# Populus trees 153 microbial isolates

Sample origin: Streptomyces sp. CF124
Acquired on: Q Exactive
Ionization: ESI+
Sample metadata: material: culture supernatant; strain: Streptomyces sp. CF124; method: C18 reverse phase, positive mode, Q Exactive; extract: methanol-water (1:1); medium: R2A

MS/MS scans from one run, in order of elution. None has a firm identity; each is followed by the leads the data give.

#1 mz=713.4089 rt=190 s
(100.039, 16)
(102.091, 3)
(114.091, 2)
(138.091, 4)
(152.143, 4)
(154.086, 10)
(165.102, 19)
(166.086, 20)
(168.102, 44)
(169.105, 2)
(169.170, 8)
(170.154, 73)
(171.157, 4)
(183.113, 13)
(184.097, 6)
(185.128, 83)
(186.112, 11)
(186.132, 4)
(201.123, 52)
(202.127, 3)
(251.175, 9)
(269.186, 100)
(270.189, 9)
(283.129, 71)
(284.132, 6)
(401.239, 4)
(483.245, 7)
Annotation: Fragments with one fitting formula: 170.154 C10H20NO+, 169.170 C10H21N2+, 165.102 C9H13N2O+, 154.086 C8H12NO2+, 100.039 C4H6NO2+. Formula candidates: C33H57N6O11+ (97% of fragment height). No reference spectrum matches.

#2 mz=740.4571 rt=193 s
(201.123, 3)
(222.197, 2)
(240.207, 3)
(322.213, 3)
(354.112, 4)
(405.286, 7)
(440.323, 6)
(640.439, 100) (C31H58N7O7+)
(641.443, 22)
(740.456, 30) (C35H62N7O10+ precursor)
Annotation: Tentative composition C35H62N7O10+. This scan alone may not settle the call.

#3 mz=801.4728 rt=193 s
(100.039, 6) (C4H6NO2+)
(102.091, 4) (C5H12NO+)
(138.091, 3)
(154.086, 6) (C8H12NO2+)
(165.102, 9) (C9H13N2O+)
(166.086, 20) (C9H12NO2+)
(168.102, 2)
(183.113, 16) (C9H15N2O2+)
(184.097, 2)
(201.123, 100) (C9H17N2O3+)
(202.127, 5)
(219.134, 4) (C9H19N2O4+)
(265.118, 2)
(283.129, 22) (C13H19N2O5+)
(301.139, 9) (C13H21N2O6+)
(319.234, 3)
(383.229, 3)
(401.240, 100)
(402.243, 12)
(419.250, 3)
(483.245, 5)
(519.349, 3)
(583.345, 2)
(601.356, 52) (C27H49N6O9+)
(602.359, 11)
(801.472, 22) (C36H65N8O12+ precursor)
Annotation: Tentative composition C36H65N8O12+.

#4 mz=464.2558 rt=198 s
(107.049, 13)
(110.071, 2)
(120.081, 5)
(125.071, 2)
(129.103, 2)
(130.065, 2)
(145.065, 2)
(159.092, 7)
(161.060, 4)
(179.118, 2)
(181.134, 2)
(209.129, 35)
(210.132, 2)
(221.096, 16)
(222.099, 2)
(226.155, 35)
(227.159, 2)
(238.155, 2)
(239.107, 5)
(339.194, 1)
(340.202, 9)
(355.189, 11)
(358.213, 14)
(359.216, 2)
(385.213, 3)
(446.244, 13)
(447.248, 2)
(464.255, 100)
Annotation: Mass differences fit H2O to 446.244. Fragments with one fitting formula: 159.092 C10H11N2+, 125.071 C6H9N2O+, 120.081 C8H10N+, 107.049 C7H7O+. Possible markers: 159.092 (tryptophan immonium). Formula candidates: C27H34N3O4+ (92% of fragment height). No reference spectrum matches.

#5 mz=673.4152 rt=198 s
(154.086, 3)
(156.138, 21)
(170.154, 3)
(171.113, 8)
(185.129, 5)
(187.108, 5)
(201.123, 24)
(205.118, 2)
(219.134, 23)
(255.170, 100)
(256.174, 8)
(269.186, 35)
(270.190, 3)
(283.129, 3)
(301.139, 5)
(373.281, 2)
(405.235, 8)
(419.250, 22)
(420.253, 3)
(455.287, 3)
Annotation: Fragments with one fitting formula: 171.113 C8H15N2O2+, 156.138 C9H18NO+. No confident formula. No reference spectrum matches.

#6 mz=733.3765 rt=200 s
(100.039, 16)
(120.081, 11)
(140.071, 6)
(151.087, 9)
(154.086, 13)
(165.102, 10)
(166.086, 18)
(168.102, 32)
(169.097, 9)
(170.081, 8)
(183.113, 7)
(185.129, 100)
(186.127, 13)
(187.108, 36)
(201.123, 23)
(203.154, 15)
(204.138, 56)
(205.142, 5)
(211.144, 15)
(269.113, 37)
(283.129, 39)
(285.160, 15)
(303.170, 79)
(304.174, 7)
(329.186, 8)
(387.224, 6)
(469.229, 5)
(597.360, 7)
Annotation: Fragments with one fitting formula: 170.081 C8H12NO3+, 169.097 C8H13N2O2+, 165.102 C9H13N2O+, 154.086 C8H12NO2+, 151.087 C8H11N2O+, 140.071 C7H10NO2+, 120.081 C8H10N+, 100.039 C4H6NO2+. Formula candidates: C34H57N2O15+ (96% of fragment height). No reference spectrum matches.

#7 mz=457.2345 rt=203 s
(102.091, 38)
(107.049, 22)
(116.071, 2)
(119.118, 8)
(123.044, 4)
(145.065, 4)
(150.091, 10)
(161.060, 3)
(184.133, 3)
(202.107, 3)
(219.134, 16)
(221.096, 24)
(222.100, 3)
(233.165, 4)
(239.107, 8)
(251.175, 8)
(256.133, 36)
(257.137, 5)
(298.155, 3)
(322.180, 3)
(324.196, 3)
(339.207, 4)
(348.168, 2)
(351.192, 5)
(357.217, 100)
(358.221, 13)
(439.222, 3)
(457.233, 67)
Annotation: Fragments with one fitting formula: 150.091 C9H12NO+, 119.118 C5H15N2O+, 107.049 C7H7O+, 102.091 C5H12NO+. Formula candidates: C25H33N2O6+ (92% of fragment height). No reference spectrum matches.

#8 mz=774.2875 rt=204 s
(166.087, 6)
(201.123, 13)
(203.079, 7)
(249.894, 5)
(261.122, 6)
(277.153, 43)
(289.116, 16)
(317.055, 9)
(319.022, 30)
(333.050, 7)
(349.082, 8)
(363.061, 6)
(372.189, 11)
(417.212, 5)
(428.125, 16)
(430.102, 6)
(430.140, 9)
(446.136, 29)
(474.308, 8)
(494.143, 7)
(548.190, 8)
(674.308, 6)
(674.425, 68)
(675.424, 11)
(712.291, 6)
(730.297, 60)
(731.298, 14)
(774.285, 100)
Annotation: Mass differences fit CO2 to 730.297. Fragments with one fitting formula: 166.087 C9H12NO2+. No confident formula. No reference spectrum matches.

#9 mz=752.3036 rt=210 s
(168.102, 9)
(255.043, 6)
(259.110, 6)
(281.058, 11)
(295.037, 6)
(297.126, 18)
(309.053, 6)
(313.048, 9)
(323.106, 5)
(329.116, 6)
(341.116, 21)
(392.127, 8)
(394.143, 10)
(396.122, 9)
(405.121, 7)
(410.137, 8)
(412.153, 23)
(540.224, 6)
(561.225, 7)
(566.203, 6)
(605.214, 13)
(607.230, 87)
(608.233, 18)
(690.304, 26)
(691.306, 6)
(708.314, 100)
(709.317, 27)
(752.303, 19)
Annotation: Mass differences fit CO2 to 708.314. Fragments with one fitting formula: 168.102 C9H14NO2+. Formula candidates: C39H50N3O8S2+ (94% of fragment height). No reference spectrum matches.

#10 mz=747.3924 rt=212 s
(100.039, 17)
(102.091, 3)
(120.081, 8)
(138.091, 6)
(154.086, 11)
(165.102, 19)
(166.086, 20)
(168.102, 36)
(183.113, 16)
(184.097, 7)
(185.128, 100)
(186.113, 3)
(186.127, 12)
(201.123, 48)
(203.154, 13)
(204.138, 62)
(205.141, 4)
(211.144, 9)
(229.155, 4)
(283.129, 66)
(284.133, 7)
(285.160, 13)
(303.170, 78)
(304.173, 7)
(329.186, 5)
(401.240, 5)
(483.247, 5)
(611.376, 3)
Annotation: Fragments with one fitting formula: 165.102 C9H13N2O+, 154.086 C8H12NO2+, 138.091 C8H12NO+, 120.081 C8H10N+, 100.039 C4H6NO2+. Formula candidates: C36H55N6O11+ (96% of fragment height). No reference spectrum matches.

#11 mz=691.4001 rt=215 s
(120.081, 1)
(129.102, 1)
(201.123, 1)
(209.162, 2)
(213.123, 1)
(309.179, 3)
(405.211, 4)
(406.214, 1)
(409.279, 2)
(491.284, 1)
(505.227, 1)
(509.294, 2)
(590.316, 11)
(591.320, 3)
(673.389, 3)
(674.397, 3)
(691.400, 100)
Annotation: Mass differences fit H2O to 673.389. Fragments with one fitting formula: 129.102 C6H13N2O+, 120.081 C8H10N+. No confident formula. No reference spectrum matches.

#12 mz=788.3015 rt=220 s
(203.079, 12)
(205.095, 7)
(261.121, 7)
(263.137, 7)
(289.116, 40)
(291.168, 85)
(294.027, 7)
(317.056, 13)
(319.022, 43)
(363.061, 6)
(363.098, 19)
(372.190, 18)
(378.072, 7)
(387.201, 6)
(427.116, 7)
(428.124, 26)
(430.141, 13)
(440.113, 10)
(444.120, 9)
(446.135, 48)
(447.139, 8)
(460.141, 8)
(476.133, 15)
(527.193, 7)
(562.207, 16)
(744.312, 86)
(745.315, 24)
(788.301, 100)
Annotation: Mass differences fit CO2 to 744.312. No confident formula. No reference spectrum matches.

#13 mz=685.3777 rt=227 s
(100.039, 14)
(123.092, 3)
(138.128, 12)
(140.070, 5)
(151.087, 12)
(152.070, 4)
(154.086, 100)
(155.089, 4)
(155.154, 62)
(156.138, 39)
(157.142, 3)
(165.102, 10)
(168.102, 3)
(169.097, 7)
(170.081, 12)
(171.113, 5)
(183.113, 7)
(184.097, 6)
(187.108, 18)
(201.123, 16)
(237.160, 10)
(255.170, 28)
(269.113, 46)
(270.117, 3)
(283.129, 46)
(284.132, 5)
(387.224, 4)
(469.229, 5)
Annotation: Fragments with one fitting formula: 170.081 C8H12NO3+, 169.097 C8H13N2O2+, 165.102 C9H13N2O+, 156.138 C9H18NO+, 155.154 C9H19N2+, 154.086 C8H12NO2+, 151.087 C8H11N2O+, 140.070 C7H10NO2+, 138.128 C9H16N+, 100.039 C4H6NO2+. Formula candidates: C31H53N6O11+ (100% of fragment height). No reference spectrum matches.

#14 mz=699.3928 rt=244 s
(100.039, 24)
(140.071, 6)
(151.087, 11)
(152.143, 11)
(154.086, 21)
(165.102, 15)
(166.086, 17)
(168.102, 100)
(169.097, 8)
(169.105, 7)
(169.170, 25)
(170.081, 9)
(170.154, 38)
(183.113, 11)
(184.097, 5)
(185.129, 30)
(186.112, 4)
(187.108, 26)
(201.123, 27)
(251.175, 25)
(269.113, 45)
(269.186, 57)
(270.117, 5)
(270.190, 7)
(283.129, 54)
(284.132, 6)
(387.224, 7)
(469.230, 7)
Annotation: Fragments with one fitting formula: 170.154 C10H20NO+, 170.081 C8H12NO3+, 169.170 C10H21N2+, 169.097 C8H13N2O2+, 165.102 C9H13N2O+, 154.086 C8H12NO2+, 152.143 C10H18N+, 151.087 C8H11N2O+, 140.071 C7H10NO2+, 100.039 C4H6NO2+. No confident formula. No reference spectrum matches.

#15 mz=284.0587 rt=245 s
(109.065, 14) (C7H9O+)
(129.996, 5) (C4H4NO2S+)
(220.043, 100) (C11H10NO2S+)
(221.046, 5)
(238.053, 93) (C11H12NO3S+)
(239.057, 5)
(266.048, 8) (C12H12NO4S+)
Annotation: C12H14NO5S+; most likely C12H13NO5S as [M+H]+. No structure assigned.

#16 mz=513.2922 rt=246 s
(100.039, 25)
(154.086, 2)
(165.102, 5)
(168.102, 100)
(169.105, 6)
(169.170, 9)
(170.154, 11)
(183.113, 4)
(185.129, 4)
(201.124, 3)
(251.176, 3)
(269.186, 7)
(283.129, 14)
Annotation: Fragments with one fitting formula: 170.154 C10H20NO+, 169.170 C10H21N2+, 165.102 C9H13N2O+, 100.039 C4H6NO2+. Formula candidates: C24H41N4O8+ (95% of fragment height). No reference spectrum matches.

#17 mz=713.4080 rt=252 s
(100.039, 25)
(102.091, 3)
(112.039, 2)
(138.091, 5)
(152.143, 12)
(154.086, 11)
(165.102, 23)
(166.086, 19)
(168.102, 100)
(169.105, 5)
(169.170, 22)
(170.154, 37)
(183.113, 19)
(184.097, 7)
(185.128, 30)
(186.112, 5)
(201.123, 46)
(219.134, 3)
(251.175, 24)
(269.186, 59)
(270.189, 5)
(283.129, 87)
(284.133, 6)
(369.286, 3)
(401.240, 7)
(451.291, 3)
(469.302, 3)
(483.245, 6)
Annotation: Formula candidates: C33H57N6O11+ (98% of fragment height). If right, neutral C33H56N6O11, [M+H]+. Assuming C33H57N6O11+: fragment formulas: 483.245 C22H35N4O8+, 283.129 C13H19N2O5+, 269.186 C14H25N2O3+, 251.175 C14H23N2O2+, 201.123 C9H17N2O3+, 186.112 C9H16NO3+, 185.128 C9H17N2O2+, 184.097 C9H14NO3+, 183.113 C9H15N2O2+, 170.154 C10H20NO+, 169.170 C10H21N2+, 168.102 C9H14NO2+, 166.086 C9H12NO2+, 165.102 C9H13N2O+, 154.086 C8H12NO2+, 152.143 C10H18N+, 138.091 C8H12NO+, 100.039 C4H6NO2+. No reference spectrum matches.

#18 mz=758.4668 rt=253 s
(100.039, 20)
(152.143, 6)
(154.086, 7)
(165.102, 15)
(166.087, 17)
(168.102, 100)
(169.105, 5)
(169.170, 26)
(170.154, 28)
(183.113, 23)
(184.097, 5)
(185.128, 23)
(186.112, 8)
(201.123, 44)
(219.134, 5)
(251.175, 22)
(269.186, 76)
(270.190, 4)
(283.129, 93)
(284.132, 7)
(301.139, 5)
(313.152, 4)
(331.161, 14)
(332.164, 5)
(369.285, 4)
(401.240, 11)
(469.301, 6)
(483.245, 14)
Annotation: Fragments with one fitting formula: 170.154 C10H20NO+, 169.170 C10H21N2+, 166.087 C9H12NO2+, 165.102 C9H13N2O+, 154.086 C8H12NO2+, 152.143 C10H18N+, 100.039 C4H6NO2+. No confident formula. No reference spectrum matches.

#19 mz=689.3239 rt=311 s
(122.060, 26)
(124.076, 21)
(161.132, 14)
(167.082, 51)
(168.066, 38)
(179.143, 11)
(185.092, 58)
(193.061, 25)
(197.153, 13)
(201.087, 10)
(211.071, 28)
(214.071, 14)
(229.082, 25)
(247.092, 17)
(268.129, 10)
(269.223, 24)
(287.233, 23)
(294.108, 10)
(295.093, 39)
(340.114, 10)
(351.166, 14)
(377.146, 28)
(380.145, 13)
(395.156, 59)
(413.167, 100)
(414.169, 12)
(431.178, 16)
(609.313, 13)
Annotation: Fragments with one fitting formula: 168.066 C8H10NO3+, 167.082 C8H11N2O2+, 161.132 C12H17+, 124.076 C7H10NO+, 122.060 C7H8NO+. Formula candidates: C30H49N4O14+ (100% of fragment height). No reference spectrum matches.

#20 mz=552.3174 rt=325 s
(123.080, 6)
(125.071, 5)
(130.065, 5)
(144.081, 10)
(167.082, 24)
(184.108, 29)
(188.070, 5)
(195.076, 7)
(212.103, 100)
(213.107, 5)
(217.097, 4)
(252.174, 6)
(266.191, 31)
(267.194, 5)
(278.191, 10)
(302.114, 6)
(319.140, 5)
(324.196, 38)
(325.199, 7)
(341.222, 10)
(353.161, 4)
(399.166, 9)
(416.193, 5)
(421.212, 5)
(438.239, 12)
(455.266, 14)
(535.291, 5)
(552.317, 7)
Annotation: Formula candidates: C30H42N5O5+ (100% of fragment height). If right, neutral C30H41N5O5, [M+H]+. Assuming C30H42N5O5+: peaks explained: 535.291 C30H39N4O5+, 455.266 C25H35N4O4+, 438.239 C25H32N3O4+, 421.212 C25H29N2O4+, 416.193 C20H26N5O5+, 399.166 C20H23N4O5+, 353.161 C19H21N4O3+, 341.222 C21H29N2O2+, 324.196 C21H26NO2+, 319.140 C15H19N4O4+, 302.114 C15H16N3O4+, 278.191 C20H24N+, 266.191 C19H24N+, 252.174 C18H22N+, 217.097 C12H13N2O2+, 212.103 C9H14N3O3+, 195.076 C9H11N2O3+, 188.070 C11H10NO2+, 184.108 C8H14N3O2+, 167.082 C8H11N2O2+, 144.081 C10H10N+, 130.065 C9H8N+, 125.071 C6H9N2O+, 123.080 C8H11O+. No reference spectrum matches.
